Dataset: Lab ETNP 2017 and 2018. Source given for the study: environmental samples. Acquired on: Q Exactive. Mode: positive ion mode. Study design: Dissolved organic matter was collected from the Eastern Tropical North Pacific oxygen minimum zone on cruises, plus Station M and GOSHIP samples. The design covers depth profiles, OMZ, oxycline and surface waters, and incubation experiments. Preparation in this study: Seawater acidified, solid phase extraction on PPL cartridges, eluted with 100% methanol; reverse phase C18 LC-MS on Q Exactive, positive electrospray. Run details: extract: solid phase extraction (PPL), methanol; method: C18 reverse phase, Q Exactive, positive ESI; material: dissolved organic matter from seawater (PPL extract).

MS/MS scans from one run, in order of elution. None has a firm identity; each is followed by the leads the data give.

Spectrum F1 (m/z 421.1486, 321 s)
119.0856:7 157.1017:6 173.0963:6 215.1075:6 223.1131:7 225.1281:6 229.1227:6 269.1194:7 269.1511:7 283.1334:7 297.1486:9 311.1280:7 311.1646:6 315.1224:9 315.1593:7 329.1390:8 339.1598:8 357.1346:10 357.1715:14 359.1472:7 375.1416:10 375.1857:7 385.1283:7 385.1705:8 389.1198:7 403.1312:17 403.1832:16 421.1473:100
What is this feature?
Ion formula C21H25O9+; adduct and structure open. This scan alone may not settle the call.
Assigned peaks: m/z 119.0856 C9H11+ | m/z 157.1017 C12H13+ | m/z 173.0963 C12H13O+ | m/z 215.1075 C14H15O2+ | m/z 225.1281 C16H17O+ | m/z 229.1227 C15H17O2+ | m/z 283.1334 C18H19O3+ | m/z 297.1486 C19H21O3+ | m/z 311.1280 C19H19O4+ | m/z 315.1224 C18H19O5+ | m/z 315.1593 C19H23O4+ | m/z 329.1390 C19H21O5+ (C2H4O4 lost) | m/z 385.1283 C21H21O7+ (2 H2O lost) | m/z 421.1473 C21H25O9+ precursor

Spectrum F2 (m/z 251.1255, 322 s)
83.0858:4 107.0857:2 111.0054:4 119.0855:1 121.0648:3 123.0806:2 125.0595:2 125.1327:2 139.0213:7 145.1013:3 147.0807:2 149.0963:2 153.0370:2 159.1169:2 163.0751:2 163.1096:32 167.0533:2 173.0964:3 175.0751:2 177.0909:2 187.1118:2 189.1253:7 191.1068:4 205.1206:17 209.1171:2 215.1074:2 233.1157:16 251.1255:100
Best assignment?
Ion C12H20NaO4+, likely [M+Na]+ of C12H20O4; structure open.
Assigned peaks: m/z 83.0858 C6H11+ | m/z 107.0857 C8H11+ | m/z 111.0054 C3H4NaO3+ | m/z 119.0855 C9H11+ | m/z 121.0648 C8H9O+ | m/z 123.0806 C8H11O+ | m/z 125.0595 C7H9O2+ | m/z 125.1327 C9H17+ | m/z 145.1013 C11H13+ | m/z 147.0807 C10H11O+ | m/z 149.0963 C10H13O+ | m/z 159.1169 C12H15+ (H5NaO4 lost) | m/z 163.0751 C10H11O2+ (C2H9NaO2 lost) | m/z 163.1096 C9H16NaO+ (C3H4O3 lost) | m/z 173.0964 C12H13O+ (H7NaO3 lost) | m/z 177.0909 C11H13O2+ (CH7NaO2 lost) | m/z 189.1253 C11H18NaO+ (CH2O3 lost) | m/z 191.1068 C12H15O2+ (H5NaO2 lost) | m/z 205.1206 C11H18NaO2+ (CH2O2 lost) | m/z 209.1171 C12H17O3+ (H3NaO lost) | m/z 233.1157 C12H18NaO3+ (H2O lost) | m/z 251.1255 C12H20NaO4+ precursor

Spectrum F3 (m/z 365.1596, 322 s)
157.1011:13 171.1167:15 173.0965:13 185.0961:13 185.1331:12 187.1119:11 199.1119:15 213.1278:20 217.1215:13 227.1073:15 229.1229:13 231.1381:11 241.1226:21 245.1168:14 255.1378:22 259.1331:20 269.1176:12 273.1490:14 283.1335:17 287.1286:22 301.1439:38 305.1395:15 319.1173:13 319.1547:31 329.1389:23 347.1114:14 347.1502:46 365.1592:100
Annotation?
Ion C19H25O7+, likely [M+H]+ of C19H24O7; structure open.
Assigned peaks: m/z 157.1011 C12H13+ | m/z 171.1167 C13H15+ | m/z 173.0965 C12H13O+ | m/z 185.0961 C13H13O+ | m/z 185.1331 C14H17+ | m/z 187.1119 C13H15O+ | m/z 199.1119 C14H15O+ | m/z 213.1278 C15H17O+ | m/z 217.1215 C14H17O2+ | m/z 227.1073 C15H15O2+ | m/z 229.1229 C15H17O2+ | m/z 231.1381 C15H19O2+ | m/z 241.1226 C16H17O2+ | m/z 245.1168 C15H17O3+ | m/z 255.1378 C17H19O2+ | m/z 259.1331 C16H19O3+ | m/z 269.1176 C17H17O3+ (C2H8O4 lost) | m/z 273.1490 C17H21O3+ (C2H4O4 lost) | m/z 283.1335 C18H19O3+ (CH6O4 lost) | m/z 287.1286 C17H19O4+ (C2H6O3 lost) | m/z 301.1439 C18H21O4+ (CH2O2 + H2O lost) | m/z 319.1173 C17H19O6+ (C2H6O lost) | m/z 319.1547 C18H23O5+ (CH2O2 lost) | m/z 329.1389 C19H21O5+ (2 H2O lost) | m/z 365.1592 C19H25O7+ precursor

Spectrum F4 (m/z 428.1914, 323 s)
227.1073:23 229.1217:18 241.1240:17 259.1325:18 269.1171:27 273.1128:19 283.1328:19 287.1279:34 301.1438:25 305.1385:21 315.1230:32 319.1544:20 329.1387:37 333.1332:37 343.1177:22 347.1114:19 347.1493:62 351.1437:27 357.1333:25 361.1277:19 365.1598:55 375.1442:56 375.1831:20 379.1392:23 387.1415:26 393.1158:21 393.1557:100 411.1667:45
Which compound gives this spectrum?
Ion C20H30NO9+, likely [M+NH4]+ of C20H26O9; structure open.
Assigned peaks: m/z 227.1073 C15H15O2+ | m/z 229.1217 C15H17O2+ | m/z 259.1325 C16H19O3+ | m/z 269.1171 C17H17O3+ | m/z 283.1328 C18H19O3+ | m/z 287.1279 C17H19O4+ | m/z 301.1438 C18H21O4+ | m/z 305.1385 C17H21O5+ | m/z 315.1230 C18H19O5+ | m/z 319.1544 C18H23O5+ | m/z 329.1387 C19H21O5+ (CH9NO4 lost) | m/z 333.1332 C18H21O6+ (C2H9NO3 lost) | m/z 343.1177 C19H19O6+ (CH11NO3 lost) | m/z 347.1493 C19H23O6+ (CH7NO3 lost) | m/z 351.1437 C18H23O7+ (C2H7NO2 lost) | m/z 357.1333 C20H21O6+ (H9NO3 lost) | m/z 361.1277 C19H21O7+ (CH9NO2 lost) | m/z 365.1598 C19H25O7+ (CH5NO2 lost) | m/z 375.1442 C20H23O7+ (2 H2O + NH3 lost) | m/z 379.1392 C19H23O8+ (CH7NO lost)

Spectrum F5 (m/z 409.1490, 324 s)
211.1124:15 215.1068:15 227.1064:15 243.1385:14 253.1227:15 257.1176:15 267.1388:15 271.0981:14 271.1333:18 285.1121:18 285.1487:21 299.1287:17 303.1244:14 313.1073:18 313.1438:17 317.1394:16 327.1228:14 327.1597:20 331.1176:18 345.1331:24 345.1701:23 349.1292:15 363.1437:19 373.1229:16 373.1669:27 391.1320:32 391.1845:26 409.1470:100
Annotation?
Ion C20H25O9+, likely [M+H]+ of C20H24O9; structure open.
Assigned peaks: m/z 211.1124 C15H15O+ | m/z 215.1068 C14H15O2+ | m/z 227.1064 C15H15O2+ | m/z 243.1385 C16H19O2+ | m/z 253.1227 C17H17O2+ | m/z 257.1176 C16H17O3+ | m/z 267.1388 C18H19O2+ | m/z 271.1333 C17H19O3+ | m/z 285.1121 C17H17O4+ | m/z 285.1487 C18H21O3+ | m/z 299.1287 C18H19O4+ | m/z 313.1073 C18H17O5+ (C2H8O4 lost) | m/z 313.1438 C19H21O4+ (CH4O5 lost) | m/z 327.1228 C19H19O5+ (CH6O4 lost) | m/z 331.1176 C18H19O6+ (C2H6O3 lost) | m/z 345.1331 C19H21O6+ (CH2O2 + H2O lost) | m/z 363.1437 C19H23O7+ (CH2O2 lost) | m/z 409.1470 C20H25O9+ precursor
Possible structures for C20H24O9 [M+H]+ (probability): Eurycomanone, C=C1C(O)C2(O)OCC34C(CC5C(C)=CC(=O)C(O)C5(C)C23)OC(=O)C(O)C14O (7%) | CC1C(=O)OC2C(O)C34C5CC(C(C)(C)C)C36CC(=O)OC6OC4(C(=O)O5)C12O (7%) | CC1=CC(=O)C(O)C2(C)C1CC1OC(=O)C(O)C3(O)C(C)C4(O)C(=O)OCC13C42 (7%) | not listed (79%)

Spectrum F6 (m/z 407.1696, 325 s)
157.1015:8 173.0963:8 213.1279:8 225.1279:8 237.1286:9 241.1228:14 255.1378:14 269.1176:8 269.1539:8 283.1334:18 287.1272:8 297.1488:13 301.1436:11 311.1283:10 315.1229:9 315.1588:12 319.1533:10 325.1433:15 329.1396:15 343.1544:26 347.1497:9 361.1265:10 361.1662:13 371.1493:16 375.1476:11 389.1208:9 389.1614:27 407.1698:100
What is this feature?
Ion C21H27O8+, likely [M+H]+ of C21H26O8; structure open.
Assigned peaks: m/z 157.1015 C12H13+ | m/z 173.0963 C12H13O+ | m/z 213.1279 C15H17O+ | m/z 225.1279 C16H17O+ | m/z 241.1228 C16H17O2+ | m/z 255.1378 C17H19O2+ | m/z 269.1176 C17H17O3+ | m/z 269.1539 C18H21O2+ | m/z 283.1334 C18H19O3+ | m/z 287.1272 C17H19O4+ | m/z 297.1488 C19H21O3+ | m/z 301.1436 C18H21O4+ | m/z 311.1283 C19H19O4+ (C2H8O4 lost) | m/z 315.1229 C18H19O5+ (C3H8O3 lost) | m/z 315.1588 C19H23O4+ (C2H4O4 lost) | m/z 319.1533 C18H23O5+ (C3H4O3 lost) | m/z 325.1433 C20H21O4+ (CH6O4 lost) | m/z 343.1544 C20H23O5+ (CH2O2 + H2O lost) | m/z 347.1497 C19H23O6+ (C2H4O2 lost) | m/z 371.1493 C21H23O6+ (2 H2O lost) | m/z 407.1698 C21H27O8+ precursor

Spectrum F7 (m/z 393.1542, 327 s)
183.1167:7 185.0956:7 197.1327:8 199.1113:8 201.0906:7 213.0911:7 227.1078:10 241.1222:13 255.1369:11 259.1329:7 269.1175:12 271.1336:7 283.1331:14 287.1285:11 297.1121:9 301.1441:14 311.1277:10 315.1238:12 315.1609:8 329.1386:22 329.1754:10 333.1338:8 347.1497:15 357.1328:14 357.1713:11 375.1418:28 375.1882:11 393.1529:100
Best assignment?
Ion formula C20H25O8+; adduct and structure open.
Assigned peaks: m/z 183.1167 C14H15+ | m/z 185.0956 C13H13O+ | m/z 197.1327 C15H17+ | m/z 199.1113 C14H15O+ | m/z 201.0906 C13H13O2+ | m/z 213.0911 C14H13O2+ | m/z 241.1222 C16H17O2+ | m/z 259.1329 C16H19O3+ | m/z 269.1175 C17H17O3+ | m/z 271.1336 C17H19O3+ | m/z 283.1331 C18H19O3+ | m/z 287.1285 C17H19O4+ | m/z 297.1121 C18H17O4+ (C2H8O4 lost) | m/z 301.1441 C18H21O4+ (C2H4O4 lost) | m/z 311.1277 C19H19O4+ (CH6O4 lost) | m/z 329.1386 C19H21O5+ (CH2O2 + H2O lost) | m/z 333.1338 C18H21O6+ (C2H4O2 lost) | m/z 347.1497 C19H23O6+ (CH2O2 lost) | m/z 357.1328 C20H21O6+ (2 H2O lost) | m/z 393.1529 C20H25O8+ precursor

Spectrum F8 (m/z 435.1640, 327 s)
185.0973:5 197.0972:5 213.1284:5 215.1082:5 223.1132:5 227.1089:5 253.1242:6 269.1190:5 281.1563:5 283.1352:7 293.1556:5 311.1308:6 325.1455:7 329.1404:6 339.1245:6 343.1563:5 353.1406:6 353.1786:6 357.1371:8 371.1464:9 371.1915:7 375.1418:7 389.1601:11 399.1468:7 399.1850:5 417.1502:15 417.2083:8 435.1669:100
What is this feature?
Ion formula C22H27O9+; adduct and structure open. This scan alone may not settle the call.

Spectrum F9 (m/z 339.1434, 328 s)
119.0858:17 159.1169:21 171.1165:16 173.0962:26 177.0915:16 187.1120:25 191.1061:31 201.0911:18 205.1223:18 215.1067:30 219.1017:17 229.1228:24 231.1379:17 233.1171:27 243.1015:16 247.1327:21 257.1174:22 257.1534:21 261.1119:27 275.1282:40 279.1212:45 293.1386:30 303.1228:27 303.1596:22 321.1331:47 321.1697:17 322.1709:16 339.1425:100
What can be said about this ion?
Ion C17H23O7+, likely [M+H]+ of C17H22O7; structure open.
Assigned peaks: m/z 119.0858 C9H11+ | m/z 159.1169 C12H15+ | m/z 171.1165 C13H15+ | m/z 173.0962 C12H13O+ | m/z 177.0915 C11H13O2+ | m/z 187.1120 C13H15O+ | m/z 191.1061 C12H15O2+ | m/z 201.0911 C13H13O2+ | m/z 205.1223 C13H17O2+ | m/z 215.1067 C14H15O2+ | m/z 219.1017 C13H15O3+ | m/z 229.1228 C15H17O2+ | m/z 231.1379 C15H19O2+ | m/z 233.1171 C14H17O3+ | m/z 243.1015 C15H15O3+ (C2H8O4 lost) | m/z 247.1327 C15H19O3+ (C2H4O4 lost) | m/z 257.1174 C16H17O3+ (CH6O4 lost) | m/z 261.1119 C15H17O4+ (C2H6O3 lost) | m/z 275.1282 C16H19O4+ (CH2O2 + H2O lost) | m/z 293.1386 C16H21O5+ (CH2O2 lost) | m/z 303.1228 C17H19O5+ (2 H2O lost) | m/z 321.1331 C17H21O6+ (H2O lost) | m/z 339.1425 C17H23O7+ precursor

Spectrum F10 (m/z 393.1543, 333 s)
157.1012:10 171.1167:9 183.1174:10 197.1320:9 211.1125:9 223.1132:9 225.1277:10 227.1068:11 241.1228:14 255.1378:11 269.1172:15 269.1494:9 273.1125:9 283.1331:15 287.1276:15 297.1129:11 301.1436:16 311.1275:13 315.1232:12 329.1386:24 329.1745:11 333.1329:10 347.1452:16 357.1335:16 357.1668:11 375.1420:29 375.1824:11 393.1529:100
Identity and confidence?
Ion C20H25O8+, likely [M+H]+ of C20H24O8; structure open.
Assigned peaks: m/z 157.1012 C12H13+ | m/z 171.1167 C13H15+ | m/z 183.1174 C14H15+ | m/z 197.1320 C15H17+ | m/z 211.1125 C15H15O+ | m/z 225.1277 C16H17O+ | m/z 227.1068 C15H15O2+ | m/z 241.1228 C16H17O2+ | m/z 255.1378 C17H19O2+ | m/z 269.1172 C17H17O3+ | m/z 273.1125 C16H17O4+ | m/z 283.1331 C18H19O3+ | m/z 287.1276 C17H19O4+ | m/z 297.1129 C18H17O4+ (C2H8O4 lost) | m/z 301.1436 C18H21O4+ (C2H4O4 lost) | m/z 311.1275 C19H19O4+ (CH6O4 lost) | m/z 315.1232 C18H19O5+ (C2H6O3 lost) | m/z 329.1386 C19H21O5+ (CH2O2 + H2O lost) | m/z 333.1329 C18H21O6+ (C2H4O2 lost) | m/z 357.1335 C20H21O6+ (2 H2O lost) | m/z 393.1529 C20H25O8+ precursor

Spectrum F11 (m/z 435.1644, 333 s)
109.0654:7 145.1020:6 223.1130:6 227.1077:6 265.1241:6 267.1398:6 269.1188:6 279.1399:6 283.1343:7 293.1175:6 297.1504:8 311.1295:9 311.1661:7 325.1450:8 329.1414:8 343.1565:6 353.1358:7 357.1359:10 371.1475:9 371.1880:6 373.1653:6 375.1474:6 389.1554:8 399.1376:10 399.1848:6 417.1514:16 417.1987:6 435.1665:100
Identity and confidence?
Ion formula C22H27O9+; adduct and structure open. This scan alone may not settle the call.

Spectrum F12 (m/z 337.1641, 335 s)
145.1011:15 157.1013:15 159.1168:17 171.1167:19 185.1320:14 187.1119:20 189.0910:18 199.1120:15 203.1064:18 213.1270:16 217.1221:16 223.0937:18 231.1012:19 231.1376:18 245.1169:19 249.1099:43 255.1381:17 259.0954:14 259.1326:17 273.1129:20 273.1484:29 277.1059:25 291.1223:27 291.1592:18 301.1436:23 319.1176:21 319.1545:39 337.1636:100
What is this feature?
Ion C18H25O6+, likely [M+H]+ of C18H24O6; structure open.
Assigned peaks: m/z 145.1011 C11H13+ | m/z 157.1013 C12H13+ | m/z 159.1168 C12H15+ | m/z 171.1167 C13H15+ | m/z 185.1320 C14H17+ | m/z 187.1119 C13H15O+ | m/z 189.0910 C12H13O2+ | m/z 199.1120 C14H15O+ | m/z 203.1064 C13H15O2+ | m/z 213.1270 C15H17O+ | m/z 217.1221 C14H17O2+ | m/z 231.1012 C14H15O3+ | m/z 231.1376 C15H19O2+ | m/z 245.1169 C15H17O3+ (C3H8O3 lost) | m/z 255.1381 C17H19O2+ (CH6O4 lost) | m/z 259.1326 C16H19O3+ (C2H6O3 lost) | m/z 273.1129 C16H17O4+ (C2H8O2 lost) | m/z 273.1484 C17H21O3+ (CH2O2 + H2O lost) | m/z 291.1223 C16H19O5+ (C2H6O lost) | m/z 291.1592 C17H23O4+ (CH2O2 lost) | m/z 301.1436 C18H21O4+ (2 H2O lost) | m/z 319.1545 C18H23O5+ (H2O lost) | m/z 337.1636 C18H25O6+ precursor

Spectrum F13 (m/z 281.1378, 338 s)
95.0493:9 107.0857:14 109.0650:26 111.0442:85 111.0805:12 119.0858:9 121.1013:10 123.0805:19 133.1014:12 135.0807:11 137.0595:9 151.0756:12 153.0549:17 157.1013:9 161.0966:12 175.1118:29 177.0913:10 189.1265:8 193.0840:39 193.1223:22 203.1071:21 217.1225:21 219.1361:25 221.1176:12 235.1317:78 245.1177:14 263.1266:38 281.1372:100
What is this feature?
Ion C15H21O5+, likely [M+H]+ of C15H20O5; structure open.
Assigned peaks: m/z 95.0493 C6H7O+ | m/z 107.0857 C8H11+ | m/z 109.0650 C7H9O+ | m/z 111.0442 C6H7O2+ | m/z 111.0805 C7H11O+ | m/z 119.0858 C9H11+ | m/z 121.1013 C9H13+ | m/z 123.0805 C8H11O+ | m/z 133.1014 C10H13+ | m/z 135.0807 C9H11O+ | m/z 137.0595 C8H9O2+ | m/z 151.0756 C9H11O2+ | m/z 153.0549 C8H9O3+ | m/z 157.1013 C12H13+ | m/z 161.0966 C11H13O+ | m/z 175.1118 C12H15O+ | m/z 177.0913 C11H13O2+ | m/z 189.1265 C13H17O+ (C2H4O4 lost) | m/z 193.1223 C12H17O2+ (C3H4O3 lost) | m/z 203.1071 C13H15O2+ (C2H6O3 lost) | m/z 217.1225 C14H17O2+ (CH2O2 + H2O lost) | m/z 221.1176 C13H17O3+ (C2H4O2 lost) | m/z 245.1177 C15H17O3+ (2 H2O lost) | m/z 281.1372 C15H21O5+ precursor

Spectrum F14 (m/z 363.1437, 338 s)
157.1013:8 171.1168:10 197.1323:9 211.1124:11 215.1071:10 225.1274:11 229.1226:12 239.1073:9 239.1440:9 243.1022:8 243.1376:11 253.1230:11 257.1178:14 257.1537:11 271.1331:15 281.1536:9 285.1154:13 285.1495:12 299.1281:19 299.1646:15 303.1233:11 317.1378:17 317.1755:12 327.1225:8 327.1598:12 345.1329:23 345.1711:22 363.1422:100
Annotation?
Ion C19H23O7+, likely [M+H]+ of C19H22O7; structure open.
Assigned peaks: m/z 157.1013 C12H13+ | m/z 171.1168 C13H15+ | m/z 197.1323 C15H17+ | m/z 211.1124 C15H15O+ | m/z 215.1071 C14H15O2+ | m/z 225.1274 C16H17O+ | m/z 229.1226 C15H17O2+ | m/z 239.1073 C16H15O2+ | m/z 239.1440 C17H19O+ | m/z 243.1022 C15H15O3+ | m/z 243.1376 C16H19O2+ | m/z 253.1230 C17H17O2+ | m/z 257.1178 C16H17O3+ | m/z 257.1537 C17H21O2+ | m/z 271.1331 C17H19O3+ (C2H4O4 lost) | m/z 299.1281 C18H19O4+ (CH2O2 + H2O lost) | m/z 303.1233 C17H19O5+ (C2H4O2 lost) | m/z 317.1378 C18H21O5+ (CH2O2 lost) | m/z 327.1225 C19H19O5+ (2 H2O lost) | m/z 345.1329 C19H21O6+ (H2O lost) | m/z 363.1422 C19H23O7+ precursor

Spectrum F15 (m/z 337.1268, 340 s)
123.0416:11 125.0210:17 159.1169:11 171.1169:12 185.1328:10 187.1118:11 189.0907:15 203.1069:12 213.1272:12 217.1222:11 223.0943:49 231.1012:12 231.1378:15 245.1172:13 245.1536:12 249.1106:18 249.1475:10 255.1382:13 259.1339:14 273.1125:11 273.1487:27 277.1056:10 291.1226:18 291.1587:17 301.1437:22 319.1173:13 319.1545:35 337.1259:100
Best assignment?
Precursor loses H2O to 319.1173, CH2O2 to 291.1226, C2H4O2 to 277.1056. Small ions: 171.1169 C13H15+, 159.1169 C12H15+.
